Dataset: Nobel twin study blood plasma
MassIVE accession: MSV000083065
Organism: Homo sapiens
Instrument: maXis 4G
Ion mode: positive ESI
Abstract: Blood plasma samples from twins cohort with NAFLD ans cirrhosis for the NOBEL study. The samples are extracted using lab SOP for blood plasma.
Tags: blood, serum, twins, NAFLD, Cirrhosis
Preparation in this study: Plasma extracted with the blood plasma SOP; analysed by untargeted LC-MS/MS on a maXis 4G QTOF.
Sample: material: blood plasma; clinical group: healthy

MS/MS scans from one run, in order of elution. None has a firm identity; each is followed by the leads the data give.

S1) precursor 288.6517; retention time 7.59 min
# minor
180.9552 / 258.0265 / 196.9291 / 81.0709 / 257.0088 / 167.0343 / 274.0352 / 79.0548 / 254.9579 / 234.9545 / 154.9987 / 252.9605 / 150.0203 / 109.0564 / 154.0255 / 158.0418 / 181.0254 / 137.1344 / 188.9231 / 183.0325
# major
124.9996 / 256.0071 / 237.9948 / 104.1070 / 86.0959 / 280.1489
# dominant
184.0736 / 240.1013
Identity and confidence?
Fragments with one fitting formula: 86.0959 C5H12N+. No confident formula. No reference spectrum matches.

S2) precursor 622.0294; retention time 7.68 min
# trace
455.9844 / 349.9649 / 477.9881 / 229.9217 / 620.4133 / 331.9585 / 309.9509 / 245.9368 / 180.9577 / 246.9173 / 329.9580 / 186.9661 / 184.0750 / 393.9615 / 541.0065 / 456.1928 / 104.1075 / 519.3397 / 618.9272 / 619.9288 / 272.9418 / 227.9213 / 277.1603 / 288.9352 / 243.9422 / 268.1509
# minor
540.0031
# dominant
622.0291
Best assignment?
Fragments with one fitting formula: 104.1075 C5H14NO+. Often a marker: 104.1075 (choline); isomers are possible. No confident formula. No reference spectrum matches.

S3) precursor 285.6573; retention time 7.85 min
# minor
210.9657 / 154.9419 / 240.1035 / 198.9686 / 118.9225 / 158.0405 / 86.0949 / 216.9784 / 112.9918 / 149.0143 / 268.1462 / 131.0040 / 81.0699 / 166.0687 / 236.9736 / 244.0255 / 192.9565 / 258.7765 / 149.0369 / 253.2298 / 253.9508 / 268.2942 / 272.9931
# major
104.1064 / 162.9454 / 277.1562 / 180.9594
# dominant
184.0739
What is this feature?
Fragments with one fitting formula: 81.0699 C6H9+. No confident formula. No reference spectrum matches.

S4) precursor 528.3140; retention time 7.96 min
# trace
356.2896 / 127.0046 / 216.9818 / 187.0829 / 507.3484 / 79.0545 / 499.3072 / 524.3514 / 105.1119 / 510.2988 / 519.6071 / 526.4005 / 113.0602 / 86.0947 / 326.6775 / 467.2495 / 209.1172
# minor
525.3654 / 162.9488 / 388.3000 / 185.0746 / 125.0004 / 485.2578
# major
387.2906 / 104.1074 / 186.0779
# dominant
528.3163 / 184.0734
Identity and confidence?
Fragments with one fitting formula: 113.0602 C6H9O2+, 104.1074 C5H14NO+, 79.0545 C6H7+. Often a marker: 104.1074 (choline); isomers are possible. No confident formula. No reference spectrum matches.

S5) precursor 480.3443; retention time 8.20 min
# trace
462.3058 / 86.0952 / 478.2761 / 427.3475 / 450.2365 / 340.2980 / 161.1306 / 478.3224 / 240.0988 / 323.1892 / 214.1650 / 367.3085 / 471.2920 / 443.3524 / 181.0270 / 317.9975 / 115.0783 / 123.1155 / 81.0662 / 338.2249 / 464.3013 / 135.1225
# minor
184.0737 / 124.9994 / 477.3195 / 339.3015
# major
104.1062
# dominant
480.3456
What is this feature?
Likely the lipid LPC O-16:1 (C24H50NO6P, [M+H]+).

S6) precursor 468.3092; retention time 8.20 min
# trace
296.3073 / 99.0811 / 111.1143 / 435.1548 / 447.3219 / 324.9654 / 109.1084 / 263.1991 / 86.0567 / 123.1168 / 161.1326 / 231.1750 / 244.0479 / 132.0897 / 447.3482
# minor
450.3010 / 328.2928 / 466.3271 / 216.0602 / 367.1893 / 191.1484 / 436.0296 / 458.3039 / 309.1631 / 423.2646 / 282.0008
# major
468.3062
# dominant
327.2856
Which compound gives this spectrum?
Tentative composition C22H47NO7P+.

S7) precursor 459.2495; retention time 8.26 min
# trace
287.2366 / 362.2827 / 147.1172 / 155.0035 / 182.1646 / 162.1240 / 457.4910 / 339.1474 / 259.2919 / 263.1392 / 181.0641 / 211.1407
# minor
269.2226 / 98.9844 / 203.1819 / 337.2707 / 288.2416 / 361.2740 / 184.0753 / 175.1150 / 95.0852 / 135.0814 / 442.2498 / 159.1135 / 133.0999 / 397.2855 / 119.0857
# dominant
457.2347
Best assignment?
Tentative composition C21H41NaO7P+. A better scan would help confirm this.

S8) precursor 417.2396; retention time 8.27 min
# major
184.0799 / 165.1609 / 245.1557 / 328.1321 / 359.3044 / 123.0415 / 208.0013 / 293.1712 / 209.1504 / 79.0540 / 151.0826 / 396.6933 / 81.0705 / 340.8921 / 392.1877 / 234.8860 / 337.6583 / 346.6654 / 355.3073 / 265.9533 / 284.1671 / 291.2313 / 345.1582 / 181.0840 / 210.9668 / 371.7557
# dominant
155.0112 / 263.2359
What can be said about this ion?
Tentative composition C21H38O6P+. A better scan would help confirm this. Much of the strong signal is not assigned to this ion.

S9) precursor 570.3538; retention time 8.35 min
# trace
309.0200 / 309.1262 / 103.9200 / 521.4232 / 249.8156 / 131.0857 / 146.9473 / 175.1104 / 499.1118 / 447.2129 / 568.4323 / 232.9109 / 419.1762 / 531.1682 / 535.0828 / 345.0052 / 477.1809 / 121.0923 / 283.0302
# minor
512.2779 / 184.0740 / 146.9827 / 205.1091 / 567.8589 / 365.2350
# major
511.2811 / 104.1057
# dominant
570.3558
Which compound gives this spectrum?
Losses from the precursor: C3H9N to 511.2811. Tentative composition C28H54NNaO7P+. A better scan would help confirm this.

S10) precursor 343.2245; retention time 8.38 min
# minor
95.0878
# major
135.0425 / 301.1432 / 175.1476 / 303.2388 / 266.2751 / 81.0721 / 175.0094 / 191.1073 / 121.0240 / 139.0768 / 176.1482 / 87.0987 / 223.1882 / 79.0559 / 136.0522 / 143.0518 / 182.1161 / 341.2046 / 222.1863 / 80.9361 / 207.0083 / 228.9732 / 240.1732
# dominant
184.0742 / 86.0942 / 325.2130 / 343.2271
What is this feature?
Losses from the precursor: H2O to 325.2130. No confident formula. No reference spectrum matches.

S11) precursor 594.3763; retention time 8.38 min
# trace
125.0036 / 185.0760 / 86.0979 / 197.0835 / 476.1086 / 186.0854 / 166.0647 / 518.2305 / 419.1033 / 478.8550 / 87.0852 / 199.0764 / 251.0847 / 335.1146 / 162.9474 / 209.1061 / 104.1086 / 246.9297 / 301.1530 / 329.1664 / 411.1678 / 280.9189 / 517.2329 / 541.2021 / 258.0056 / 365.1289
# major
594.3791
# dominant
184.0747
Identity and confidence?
Tentatively the lipid PC 21:1;O (C29H56NO9P, [M+H]+). A better scan would help confirm this.

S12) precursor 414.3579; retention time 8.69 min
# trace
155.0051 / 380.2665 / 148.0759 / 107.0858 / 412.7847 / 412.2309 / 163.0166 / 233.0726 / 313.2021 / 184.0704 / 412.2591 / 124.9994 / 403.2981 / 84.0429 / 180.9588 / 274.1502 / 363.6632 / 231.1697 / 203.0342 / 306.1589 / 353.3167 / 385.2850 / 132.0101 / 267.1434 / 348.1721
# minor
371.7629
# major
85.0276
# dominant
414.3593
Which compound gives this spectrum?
Tentative composition C24H48NO4+.

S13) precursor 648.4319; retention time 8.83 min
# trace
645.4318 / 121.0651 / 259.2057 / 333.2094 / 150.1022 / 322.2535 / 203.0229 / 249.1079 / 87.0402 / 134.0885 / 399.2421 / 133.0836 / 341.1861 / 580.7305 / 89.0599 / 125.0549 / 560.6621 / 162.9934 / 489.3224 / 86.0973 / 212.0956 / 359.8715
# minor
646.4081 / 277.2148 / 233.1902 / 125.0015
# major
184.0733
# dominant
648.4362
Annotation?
Fragments with one fitting formula: 150.1022 C8H12N3+, 121.0651 C8H9O+, 89.0599 C4H9O2+. No confident formula. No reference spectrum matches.

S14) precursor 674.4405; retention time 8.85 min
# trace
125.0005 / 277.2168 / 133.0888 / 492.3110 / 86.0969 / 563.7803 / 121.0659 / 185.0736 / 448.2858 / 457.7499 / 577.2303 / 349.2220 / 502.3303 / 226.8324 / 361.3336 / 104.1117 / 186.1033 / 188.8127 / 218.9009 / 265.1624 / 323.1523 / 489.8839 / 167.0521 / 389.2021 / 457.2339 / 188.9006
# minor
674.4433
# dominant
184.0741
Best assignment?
Tentative composition C35H65NO9P+. Class: Glycerophospholipids. A better scan would help confirm this.

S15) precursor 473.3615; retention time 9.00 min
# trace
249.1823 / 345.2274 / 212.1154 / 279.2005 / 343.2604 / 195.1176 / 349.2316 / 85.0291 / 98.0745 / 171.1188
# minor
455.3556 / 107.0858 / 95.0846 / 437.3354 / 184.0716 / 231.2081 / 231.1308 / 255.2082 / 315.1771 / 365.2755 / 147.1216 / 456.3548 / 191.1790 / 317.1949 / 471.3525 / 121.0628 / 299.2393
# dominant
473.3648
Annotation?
Fragments with one fitting formula: 107.0858 C8H11+. No confident formula. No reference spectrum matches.

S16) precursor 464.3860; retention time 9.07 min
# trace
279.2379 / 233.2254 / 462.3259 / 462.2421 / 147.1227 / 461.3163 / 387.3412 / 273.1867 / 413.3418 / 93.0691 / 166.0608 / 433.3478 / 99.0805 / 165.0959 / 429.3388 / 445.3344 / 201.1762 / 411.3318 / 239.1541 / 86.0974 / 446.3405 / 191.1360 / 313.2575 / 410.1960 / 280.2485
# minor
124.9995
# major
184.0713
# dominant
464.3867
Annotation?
Tentative composition C25H55NO4P+. A better scan would help confirm this.

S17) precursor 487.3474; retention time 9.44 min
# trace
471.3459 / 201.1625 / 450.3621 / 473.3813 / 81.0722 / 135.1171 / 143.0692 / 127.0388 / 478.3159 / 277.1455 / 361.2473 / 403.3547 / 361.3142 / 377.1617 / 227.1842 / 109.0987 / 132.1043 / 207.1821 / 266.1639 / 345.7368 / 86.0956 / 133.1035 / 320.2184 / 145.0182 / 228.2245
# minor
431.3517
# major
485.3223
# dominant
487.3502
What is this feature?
Fragments with one fitting formula: 135.1171 C10H15+, 127.0388 C6H7O3+. No confident formula. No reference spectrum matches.

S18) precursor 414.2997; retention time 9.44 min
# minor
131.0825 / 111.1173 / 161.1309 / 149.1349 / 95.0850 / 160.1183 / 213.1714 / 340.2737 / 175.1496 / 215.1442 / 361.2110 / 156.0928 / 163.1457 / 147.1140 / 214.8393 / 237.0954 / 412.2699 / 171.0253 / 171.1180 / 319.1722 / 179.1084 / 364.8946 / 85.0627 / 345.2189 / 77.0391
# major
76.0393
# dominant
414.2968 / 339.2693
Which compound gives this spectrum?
Fragments with one fitting formula: 111.1173 C8H15+, 95.0850 C7H11+, 76.0393 C2H6NO2+. No confident formula. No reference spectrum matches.

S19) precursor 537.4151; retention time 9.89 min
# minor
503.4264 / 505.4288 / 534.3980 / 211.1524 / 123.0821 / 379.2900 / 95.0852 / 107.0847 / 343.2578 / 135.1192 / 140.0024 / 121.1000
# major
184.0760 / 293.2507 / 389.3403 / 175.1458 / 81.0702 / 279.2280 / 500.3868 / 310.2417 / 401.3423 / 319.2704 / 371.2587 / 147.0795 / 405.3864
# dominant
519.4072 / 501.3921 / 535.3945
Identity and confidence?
Losses from the precursor: H2S to 503.4264. Fragments with one fitting formula: 95.0852 C7H11+, 81.0702 C6H9+. No confident formula. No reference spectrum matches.
